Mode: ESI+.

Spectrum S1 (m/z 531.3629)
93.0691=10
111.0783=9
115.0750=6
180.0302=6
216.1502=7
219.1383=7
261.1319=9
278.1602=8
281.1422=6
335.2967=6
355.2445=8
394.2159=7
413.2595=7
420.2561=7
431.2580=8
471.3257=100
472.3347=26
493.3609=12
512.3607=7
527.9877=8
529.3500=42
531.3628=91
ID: Low-mass fragments fit 93.0691 C7H9+. No formula scored well. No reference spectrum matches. Retention time: 5.9 min.

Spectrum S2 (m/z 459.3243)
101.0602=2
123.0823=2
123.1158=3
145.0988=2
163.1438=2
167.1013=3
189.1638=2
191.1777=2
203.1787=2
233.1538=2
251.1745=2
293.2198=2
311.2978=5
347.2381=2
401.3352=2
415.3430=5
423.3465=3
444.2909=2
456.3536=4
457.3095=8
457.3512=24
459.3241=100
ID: The ion is C30H44NaO2+. This ion alone may not settle the call. Retention time: 7.8 min.

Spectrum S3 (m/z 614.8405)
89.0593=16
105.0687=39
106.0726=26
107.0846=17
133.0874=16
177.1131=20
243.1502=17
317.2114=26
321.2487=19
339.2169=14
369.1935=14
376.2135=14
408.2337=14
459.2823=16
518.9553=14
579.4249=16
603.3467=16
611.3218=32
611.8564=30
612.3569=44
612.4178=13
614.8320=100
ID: Low-mass fragments fit 107.0846 C8H11+, 89.0593 C4H9O2+. Often a marker: 89.0593 (polyethylene glycol unit); isomers are possible. No formula scored well. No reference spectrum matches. Retention time: 6.0 min.

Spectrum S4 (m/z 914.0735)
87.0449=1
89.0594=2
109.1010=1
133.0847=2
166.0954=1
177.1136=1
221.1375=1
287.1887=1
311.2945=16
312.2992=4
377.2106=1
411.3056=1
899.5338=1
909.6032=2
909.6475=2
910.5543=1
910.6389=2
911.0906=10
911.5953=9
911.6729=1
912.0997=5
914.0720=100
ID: Low-mass fragments fit 109.1010 C8H13+, 89.0594 C4H9O2+. No formula scored well. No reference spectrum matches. Retention time: 7.4 min.

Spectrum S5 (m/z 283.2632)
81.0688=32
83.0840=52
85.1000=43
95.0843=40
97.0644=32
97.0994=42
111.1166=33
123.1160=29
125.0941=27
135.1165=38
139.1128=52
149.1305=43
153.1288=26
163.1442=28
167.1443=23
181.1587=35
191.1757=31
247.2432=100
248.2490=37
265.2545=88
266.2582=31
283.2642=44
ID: The ion is C18H35O2+. A better scan would help confirm this. Retention time: 5.3 min.

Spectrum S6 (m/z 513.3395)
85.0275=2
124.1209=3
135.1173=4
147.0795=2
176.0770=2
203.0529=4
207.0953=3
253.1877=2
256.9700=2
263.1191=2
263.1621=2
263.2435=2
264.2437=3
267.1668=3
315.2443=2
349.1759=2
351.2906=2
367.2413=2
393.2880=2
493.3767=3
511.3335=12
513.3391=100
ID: Low-mass fragments fit 135.1173 C10H15+, 85.0275 C4H5O2+. No formula scored well. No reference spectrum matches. Retention time: 5.9 min.

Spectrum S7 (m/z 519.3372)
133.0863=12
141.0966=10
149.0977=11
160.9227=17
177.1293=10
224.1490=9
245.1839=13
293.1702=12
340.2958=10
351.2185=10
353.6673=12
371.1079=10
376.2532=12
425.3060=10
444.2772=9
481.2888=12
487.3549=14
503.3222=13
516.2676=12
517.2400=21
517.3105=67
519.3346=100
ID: Low-mass fragments fit 133.0863 C6H13O3+. Often a marker: 133.0863 (polyethylene glycol unit); isomers are possible. No formula scored well. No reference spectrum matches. Retention time: 4.6 min.

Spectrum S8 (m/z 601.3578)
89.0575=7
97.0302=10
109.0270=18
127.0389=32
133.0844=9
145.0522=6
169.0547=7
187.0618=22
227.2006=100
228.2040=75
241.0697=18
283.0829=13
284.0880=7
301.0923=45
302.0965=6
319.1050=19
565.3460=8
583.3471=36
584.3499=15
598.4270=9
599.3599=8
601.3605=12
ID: Neutral losses: H2O to 583.3471. Low-mass fragments fit 127.0389 C6H7O3+. No formula scored well. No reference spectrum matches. Retention time: 6.1 min.

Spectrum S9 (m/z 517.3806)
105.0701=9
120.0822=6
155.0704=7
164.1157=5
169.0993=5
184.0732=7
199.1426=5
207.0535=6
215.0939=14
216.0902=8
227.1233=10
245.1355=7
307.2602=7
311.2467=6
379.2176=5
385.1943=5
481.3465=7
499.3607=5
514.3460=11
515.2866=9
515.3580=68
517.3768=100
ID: Low-mass fragments fit 155.0704 C8H11O3+, 105.0701 C8H9+. No formula scored well. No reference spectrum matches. Retention time: 6.0 min.

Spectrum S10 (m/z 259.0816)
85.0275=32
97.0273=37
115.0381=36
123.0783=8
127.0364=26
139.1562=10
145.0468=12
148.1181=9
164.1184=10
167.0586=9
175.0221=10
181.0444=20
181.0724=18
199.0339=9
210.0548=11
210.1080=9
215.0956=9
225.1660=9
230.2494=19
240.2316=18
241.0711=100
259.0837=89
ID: Neutral losses: H2O to 241.0711. Low-mass fragments fit 115.0381 C5H7O3+, 85.0275 C4H5O2+. Tentative formulas, best first: C12H11N4O3+ (38% of fragment height). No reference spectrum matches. Retention time: 5.8 min.

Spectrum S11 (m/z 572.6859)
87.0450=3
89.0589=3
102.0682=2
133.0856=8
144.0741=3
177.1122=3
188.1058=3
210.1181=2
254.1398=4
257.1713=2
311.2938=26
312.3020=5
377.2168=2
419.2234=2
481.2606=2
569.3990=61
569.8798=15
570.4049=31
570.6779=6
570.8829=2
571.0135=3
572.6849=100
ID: Low-mass fragments fit 133.0856 C6H13O3+, 89.0589 C4H9O2+. No formula scored well. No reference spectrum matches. Retention time: 7.5 min.

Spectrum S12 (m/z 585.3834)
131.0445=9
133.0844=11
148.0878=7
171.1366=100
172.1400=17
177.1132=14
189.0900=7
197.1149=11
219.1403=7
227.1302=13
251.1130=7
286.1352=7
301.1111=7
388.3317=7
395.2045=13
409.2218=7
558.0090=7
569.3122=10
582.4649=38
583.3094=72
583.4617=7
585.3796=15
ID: Ion formula probably C28H57O12+. A better scan would help confirm this. Some main peaks are unassigned, so the spectrum may be mixed. Retention time: 4.8 min.

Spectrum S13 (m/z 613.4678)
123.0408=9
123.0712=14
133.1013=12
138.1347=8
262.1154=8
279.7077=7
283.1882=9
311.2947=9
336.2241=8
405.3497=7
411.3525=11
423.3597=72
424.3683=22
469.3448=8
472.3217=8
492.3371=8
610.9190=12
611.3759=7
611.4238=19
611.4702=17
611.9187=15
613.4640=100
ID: Low-mass fragments fit 133.1013 C10H13+. No formula scored well. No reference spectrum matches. Retention time: 8.6 min.

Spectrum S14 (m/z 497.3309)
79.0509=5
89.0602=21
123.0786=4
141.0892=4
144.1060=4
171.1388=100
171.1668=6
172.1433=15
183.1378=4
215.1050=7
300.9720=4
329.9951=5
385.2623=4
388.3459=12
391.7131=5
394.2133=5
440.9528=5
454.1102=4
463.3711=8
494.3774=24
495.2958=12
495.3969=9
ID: Ion formula probably C24H49O10+. A better scan would help confirm this. Retention time: 4.8 min.

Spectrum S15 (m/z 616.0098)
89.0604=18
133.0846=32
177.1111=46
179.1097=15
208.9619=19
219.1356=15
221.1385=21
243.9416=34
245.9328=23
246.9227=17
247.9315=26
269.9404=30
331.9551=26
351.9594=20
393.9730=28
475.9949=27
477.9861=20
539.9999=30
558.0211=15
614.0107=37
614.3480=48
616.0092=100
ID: Low-mass fragments fit 89.0604 C4H9O2+. Often a marker: 89.0604 (polyethylene glycol unit); isomers are possible. No formula scored well. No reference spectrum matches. Retention time: 3.8 min.

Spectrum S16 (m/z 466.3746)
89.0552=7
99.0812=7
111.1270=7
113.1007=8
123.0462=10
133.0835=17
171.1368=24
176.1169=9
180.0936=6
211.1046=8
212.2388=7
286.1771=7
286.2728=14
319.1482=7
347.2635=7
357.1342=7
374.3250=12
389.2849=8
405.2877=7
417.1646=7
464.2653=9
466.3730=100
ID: Ion formula probably C24H52NO7+. Retention time: 4.7 min.

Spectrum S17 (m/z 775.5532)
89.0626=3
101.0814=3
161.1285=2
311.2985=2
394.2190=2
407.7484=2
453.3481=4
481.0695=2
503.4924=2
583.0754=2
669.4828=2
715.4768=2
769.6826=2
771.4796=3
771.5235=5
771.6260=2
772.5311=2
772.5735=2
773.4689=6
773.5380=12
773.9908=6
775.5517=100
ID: Low-mass fragments fit 161.1285 C7H17N2O2+, 101.0814 C3H9N4+. No formula scored well. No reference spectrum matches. Retention time: 7.7 min.

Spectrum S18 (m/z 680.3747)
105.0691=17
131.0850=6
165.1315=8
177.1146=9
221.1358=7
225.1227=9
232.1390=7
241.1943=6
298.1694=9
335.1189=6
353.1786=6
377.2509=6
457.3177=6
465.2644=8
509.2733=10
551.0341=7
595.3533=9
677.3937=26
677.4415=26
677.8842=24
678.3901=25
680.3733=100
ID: Low-mass fragments fit 131.0850 C10H11+, 105.0691 C8H9+. No formula scored well. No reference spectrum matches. Retention time: 5.9 min.

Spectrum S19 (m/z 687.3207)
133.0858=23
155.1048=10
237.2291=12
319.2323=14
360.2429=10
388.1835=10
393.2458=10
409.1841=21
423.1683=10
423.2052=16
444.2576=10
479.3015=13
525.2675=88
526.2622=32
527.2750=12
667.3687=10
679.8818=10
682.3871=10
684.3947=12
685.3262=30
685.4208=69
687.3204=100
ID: Neutral losses: C6H10O5 to 525.2675. Low-mass fragments fit 133.0858 C6H13O3+. Often a marker: 133.0858 (polyethylene glycol unit); isomers are possible. No formula scored well. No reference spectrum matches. Retention time: 5.6 min.

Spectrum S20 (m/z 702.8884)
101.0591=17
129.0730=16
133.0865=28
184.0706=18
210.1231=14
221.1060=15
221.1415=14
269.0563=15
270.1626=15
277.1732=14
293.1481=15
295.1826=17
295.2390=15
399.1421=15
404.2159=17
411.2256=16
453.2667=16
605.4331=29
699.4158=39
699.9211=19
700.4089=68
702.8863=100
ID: Low-mass fragments fit 133.0865 C6H13O3+. Often a marker: 133.0865 (polyethylene glycol unit); isomers are possible. No formula scored well. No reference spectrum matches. Retention time: 5.9 min.

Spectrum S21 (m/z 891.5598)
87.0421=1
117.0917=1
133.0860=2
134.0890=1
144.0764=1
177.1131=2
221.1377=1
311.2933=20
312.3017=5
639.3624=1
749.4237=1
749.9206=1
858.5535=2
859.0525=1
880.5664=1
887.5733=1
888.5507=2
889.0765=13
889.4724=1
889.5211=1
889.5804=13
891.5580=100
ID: Low-mass fragments fit 144.0764 C5H10N3O2+, 133.0860 C6H13O3+. No formula scored well. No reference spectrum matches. Retention time: 7.5 min.

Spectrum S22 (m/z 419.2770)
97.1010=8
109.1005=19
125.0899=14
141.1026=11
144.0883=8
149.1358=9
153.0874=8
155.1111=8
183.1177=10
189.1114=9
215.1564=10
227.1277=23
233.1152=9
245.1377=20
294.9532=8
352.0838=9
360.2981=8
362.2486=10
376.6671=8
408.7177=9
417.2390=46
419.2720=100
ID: Low-mass fragments fit 141.1026 C7H13N2O+, 109.1005 C8H13+, 97.1010 C7H13+. No formula scored well. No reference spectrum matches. Retention time: 4.5 min.
